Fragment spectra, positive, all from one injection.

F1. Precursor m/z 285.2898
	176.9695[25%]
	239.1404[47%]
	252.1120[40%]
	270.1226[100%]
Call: Ion formula probably C17H37N2O+. RT 215 s.

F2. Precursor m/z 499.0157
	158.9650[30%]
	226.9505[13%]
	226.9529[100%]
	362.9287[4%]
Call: Reads as inorganic or metal-containing ion. Confidence 0.65. RT 106 s.

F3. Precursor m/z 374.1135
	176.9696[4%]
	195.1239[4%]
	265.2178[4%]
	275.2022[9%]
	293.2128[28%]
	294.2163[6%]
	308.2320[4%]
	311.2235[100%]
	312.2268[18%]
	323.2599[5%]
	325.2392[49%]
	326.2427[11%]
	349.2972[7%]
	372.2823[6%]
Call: Ion formula probably C21H16N3O4+. Much of the strong signal is not assigned to this ion. RT 864 s.

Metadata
Source given for the study: environmental samples
Preparation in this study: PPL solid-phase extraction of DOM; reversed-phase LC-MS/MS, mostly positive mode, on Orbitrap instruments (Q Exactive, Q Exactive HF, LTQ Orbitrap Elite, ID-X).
Method: laboratory 23
Material: algae extract 5% in marine DOM
Extract: PPL solid-phase extraction
Data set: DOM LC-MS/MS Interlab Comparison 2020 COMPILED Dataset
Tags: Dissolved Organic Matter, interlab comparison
